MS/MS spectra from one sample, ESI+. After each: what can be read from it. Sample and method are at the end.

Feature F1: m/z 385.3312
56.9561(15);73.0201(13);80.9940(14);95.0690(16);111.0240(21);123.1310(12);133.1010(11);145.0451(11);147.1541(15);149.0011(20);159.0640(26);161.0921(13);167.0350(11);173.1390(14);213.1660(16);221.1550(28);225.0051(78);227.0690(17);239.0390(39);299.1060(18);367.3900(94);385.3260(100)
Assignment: Not annotated. Retention time: 1241 s.

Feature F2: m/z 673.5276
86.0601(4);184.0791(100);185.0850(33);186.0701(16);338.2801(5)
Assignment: Composition C37H74N2O6P+; not identified further. A better scan would help confirm this. Some main peaks are unassigned, so the spectrum may be mixed. Retention time: 1242 s.

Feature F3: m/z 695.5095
146.8920(7);512.5220(18);513.5101(100) (C33H66N2Na+);636.4681(7);637.4960(71)
Assignment: Ion C37H73N2NaO6P+, likely [M+Na]+ of C37H73N2O6P; structure open. Likely class: Sphingolipids. A better scan would help confirm this. Retention time: 1242 s.

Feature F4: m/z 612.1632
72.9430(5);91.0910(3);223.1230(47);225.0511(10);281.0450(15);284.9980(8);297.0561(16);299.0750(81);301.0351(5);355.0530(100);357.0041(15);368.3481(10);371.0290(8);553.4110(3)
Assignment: Likely siloxane background ion. A better scan would help confirm this. Retention time: 1242 s.

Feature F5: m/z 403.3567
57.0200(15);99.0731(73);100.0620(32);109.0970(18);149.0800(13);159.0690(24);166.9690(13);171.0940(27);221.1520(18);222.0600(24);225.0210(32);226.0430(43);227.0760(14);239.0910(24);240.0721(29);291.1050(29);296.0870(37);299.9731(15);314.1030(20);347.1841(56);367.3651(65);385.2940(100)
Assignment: Best ion formula, uncertain: C27H47O2+. May be an in-source fragment. Some main peaks are unassigned, so the spectrum may be mixed. Retention time: 1242 s.

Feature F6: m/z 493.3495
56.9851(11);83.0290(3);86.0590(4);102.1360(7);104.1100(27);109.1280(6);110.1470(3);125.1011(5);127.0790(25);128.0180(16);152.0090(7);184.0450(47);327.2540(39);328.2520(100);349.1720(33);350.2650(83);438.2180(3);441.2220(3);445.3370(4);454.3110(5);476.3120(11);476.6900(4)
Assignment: Composition C27H50NaO6+; not identified further. A better scan would help confirm this. Some main peaks are unassigned, so the spectrum may be mixed. Retention time: 1242 s.

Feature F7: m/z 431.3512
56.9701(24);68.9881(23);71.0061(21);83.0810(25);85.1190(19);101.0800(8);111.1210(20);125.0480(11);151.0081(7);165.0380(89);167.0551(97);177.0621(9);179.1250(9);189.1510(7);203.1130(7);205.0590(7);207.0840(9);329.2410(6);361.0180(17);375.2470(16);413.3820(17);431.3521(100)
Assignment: Best ion formula, uncertain: C28H47O3+. A better scan would help confirm this. Some main peaks are unassigned, so the spectrum may be mixed. Retention time: 1242 s.

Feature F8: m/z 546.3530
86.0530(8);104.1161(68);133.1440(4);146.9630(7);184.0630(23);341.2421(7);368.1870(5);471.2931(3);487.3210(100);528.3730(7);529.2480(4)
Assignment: Best ion formula, uncertain: C26H54NNaO7P+. This ion alone may not settle the call. Retention time: 1242 s.

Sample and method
Source: Homo sapiens
Mass spectrometer: Orbitrap Eclipse
Method: MS/MS in quadrupole linear ion trap
Material: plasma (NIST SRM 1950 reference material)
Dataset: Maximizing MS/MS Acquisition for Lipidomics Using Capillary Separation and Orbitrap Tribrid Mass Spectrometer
